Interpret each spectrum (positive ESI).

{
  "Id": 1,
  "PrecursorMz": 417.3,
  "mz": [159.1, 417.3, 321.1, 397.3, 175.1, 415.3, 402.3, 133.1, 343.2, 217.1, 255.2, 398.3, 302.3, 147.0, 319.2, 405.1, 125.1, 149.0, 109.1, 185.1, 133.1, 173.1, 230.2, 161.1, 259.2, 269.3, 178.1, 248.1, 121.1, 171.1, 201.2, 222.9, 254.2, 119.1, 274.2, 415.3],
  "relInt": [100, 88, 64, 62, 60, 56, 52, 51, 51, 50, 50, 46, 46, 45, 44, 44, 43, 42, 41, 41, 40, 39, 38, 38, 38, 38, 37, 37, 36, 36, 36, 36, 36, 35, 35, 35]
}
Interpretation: Tentative composition C27H45O3+. Retention time: 2198 s.

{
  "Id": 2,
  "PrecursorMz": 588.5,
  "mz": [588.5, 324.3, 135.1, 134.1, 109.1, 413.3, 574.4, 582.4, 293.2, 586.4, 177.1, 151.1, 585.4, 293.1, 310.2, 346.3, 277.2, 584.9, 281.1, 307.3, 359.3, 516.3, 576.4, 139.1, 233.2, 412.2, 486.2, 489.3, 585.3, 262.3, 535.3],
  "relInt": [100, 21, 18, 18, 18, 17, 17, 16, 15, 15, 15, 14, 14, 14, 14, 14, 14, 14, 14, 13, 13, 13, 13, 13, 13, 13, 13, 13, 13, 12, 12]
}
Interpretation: The ion is C36H71NNaO3+. This ion alone may not settle the call. Retention time: 2254 s.

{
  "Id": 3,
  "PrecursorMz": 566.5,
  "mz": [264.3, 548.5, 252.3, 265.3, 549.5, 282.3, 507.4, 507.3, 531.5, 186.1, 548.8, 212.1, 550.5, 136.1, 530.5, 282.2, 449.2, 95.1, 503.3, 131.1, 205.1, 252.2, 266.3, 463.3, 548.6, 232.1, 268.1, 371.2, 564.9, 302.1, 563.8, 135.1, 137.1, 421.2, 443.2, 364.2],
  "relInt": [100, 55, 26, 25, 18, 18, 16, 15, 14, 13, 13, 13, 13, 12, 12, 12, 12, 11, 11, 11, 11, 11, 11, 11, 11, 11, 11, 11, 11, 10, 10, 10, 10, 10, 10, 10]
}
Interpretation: Probably Cer 36:1;O2, C36H71NO3, as [M+H]+. Retention time: 2259 s.

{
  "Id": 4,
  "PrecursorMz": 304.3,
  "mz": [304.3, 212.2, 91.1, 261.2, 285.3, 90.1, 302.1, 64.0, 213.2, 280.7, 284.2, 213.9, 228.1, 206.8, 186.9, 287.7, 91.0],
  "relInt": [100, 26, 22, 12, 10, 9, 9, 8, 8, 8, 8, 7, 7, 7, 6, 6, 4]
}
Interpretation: The ion is C21H38N+. Retention time: 2298 s.

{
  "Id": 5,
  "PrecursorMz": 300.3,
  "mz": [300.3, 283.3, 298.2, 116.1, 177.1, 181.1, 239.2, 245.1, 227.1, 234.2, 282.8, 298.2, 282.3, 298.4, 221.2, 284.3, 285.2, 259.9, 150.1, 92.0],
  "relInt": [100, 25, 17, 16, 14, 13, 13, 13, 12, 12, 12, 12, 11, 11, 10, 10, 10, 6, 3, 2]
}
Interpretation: The ion is C18H38NO2+. Retention time: 2412 s.

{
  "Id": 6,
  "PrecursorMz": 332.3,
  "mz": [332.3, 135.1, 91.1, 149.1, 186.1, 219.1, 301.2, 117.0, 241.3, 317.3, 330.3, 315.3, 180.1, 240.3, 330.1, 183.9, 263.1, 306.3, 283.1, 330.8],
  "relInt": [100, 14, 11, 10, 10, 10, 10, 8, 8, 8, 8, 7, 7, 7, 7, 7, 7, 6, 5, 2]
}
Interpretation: Tentative composition C23H42N+. A better scan would help confirm this. Retention time: 2450 s.

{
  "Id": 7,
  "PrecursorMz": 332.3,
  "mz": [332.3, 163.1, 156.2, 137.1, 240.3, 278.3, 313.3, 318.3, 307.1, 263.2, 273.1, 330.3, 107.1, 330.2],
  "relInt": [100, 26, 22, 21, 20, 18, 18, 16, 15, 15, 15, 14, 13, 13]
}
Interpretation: Tentative composition C23H42N+. A better scan would help confirm this. Retention time: 2502 s.

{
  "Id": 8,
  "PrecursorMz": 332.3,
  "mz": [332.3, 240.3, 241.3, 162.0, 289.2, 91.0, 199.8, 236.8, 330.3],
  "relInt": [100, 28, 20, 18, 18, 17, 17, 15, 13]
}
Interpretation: Tentatively Benzyl-dimethyl-tetradecylammonium, CCCCCCCCCCCCCC[N+](C)(C)Cc1ccccc1 or a related isomer (C23H42N, [M]+). Retention time: 2513 s.

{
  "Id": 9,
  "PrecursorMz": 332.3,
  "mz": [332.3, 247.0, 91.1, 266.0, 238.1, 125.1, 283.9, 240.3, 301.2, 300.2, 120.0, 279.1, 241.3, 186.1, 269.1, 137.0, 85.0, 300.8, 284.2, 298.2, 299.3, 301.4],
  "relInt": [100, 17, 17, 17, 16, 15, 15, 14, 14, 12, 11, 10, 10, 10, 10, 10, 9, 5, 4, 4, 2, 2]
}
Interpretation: Tentative composition C23H42N+. Retention time: 2574 s.

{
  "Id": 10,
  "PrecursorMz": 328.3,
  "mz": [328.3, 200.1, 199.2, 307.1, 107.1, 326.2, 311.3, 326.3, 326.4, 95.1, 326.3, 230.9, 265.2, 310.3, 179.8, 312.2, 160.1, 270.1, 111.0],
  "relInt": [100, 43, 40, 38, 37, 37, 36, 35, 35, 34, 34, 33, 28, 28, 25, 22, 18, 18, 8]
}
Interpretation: Tentative composition C20H42NO2+. Retention time: 2653 s.

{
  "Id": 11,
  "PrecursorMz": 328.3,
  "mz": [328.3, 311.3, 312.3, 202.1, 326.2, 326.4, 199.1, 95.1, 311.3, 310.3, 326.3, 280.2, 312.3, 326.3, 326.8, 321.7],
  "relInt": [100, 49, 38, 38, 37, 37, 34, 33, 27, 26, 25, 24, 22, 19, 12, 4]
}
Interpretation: Tentative composition C20H42NO2+. A better scan would help confirm this. Retention time: 2656 s.

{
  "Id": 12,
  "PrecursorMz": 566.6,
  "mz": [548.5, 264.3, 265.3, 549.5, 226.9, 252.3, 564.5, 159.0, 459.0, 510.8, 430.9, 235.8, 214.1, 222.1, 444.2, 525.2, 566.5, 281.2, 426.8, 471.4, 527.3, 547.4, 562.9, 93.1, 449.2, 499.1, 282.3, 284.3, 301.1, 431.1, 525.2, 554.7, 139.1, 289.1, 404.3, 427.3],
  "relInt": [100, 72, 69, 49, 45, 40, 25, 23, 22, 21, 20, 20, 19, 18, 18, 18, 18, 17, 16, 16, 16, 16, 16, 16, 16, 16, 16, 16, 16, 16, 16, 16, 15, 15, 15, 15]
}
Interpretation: Tentative composition C36H72NO3+. Retention time: 2734 s.

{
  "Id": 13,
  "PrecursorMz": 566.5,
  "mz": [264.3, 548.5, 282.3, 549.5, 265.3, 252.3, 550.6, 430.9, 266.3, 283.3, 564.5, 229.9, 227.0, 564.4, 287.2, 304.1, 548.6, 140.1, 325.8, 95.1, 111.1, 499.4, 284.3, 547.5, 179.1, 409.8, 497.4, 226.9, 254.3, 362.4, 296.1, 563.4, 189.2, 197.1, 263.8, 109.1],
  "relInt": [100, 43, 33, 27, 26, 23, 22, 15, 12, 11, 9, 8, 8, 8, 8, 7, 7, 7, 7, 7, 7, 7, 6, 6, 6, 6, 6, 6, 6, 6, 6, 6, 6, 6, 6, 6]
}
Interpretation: The ion is C36H72NO3+. Estimated probability 1.00. Retention time: 2766 s.

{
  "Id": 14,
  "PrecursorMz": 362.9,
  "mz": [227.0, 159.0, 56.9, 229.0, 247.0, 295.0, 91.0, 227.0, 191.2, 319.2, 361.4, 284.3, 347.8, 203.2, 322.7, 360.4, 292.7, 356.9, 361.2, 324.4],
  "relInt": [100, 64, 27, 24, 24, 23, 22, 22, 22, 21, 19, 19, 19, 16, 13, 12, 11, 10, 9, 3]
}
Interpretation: Reads as inorganic or metal-containing ion. Estimated probability 0.65. Retention time: 2792 s.

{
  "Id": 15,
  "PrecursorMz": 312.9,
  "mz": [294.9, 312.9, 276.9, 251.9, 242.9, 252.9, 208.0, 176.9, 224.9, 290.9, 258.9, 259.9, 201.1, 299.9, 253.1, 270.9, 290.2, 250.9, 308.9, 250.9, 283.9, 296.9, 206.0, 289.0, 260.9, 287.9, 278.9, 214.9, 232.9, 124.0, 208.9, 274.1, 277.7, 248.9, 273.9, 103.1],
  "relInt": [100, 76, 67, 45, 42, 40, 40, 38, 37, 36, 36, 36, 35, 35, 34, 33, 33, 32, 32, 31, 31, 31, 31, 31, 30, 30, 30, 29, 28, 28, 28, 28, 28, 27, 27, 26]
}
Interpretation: Reads as inorganic or metal-containing ion. Estimated probability 0.65. Retention time: 2871 s.

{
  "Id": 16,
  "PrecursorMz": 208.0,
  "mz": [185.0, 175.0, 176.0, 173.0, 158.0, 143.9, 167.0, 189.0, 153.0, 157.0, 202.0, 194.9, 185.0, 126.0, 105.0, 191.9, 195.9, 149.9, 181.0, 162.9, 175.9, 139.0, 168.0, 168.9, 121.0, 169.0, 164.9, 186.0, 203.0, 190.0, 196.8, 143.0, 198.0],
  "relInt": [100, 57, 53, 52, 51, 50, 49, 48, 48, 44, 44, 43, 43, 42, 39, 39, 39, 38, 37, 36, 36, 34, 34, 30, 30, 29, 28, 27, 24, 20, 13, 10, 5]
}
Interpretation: Reads as inorganic or metal-containing ion. Estimated probability 0.65. Retention time: 2871 s.

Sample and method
Species: Mus musculus
Mass spectrometer: maXis
Study design: Mass spectrometry of mouse samples from a maternal immune stimulation model of autism. Samples cover feces, intestine, cecum, brain and serum, plus plant feed and control runs.
Material: cecum
Data set: Autism MIA mouse model 20140808
Tags: proteomics
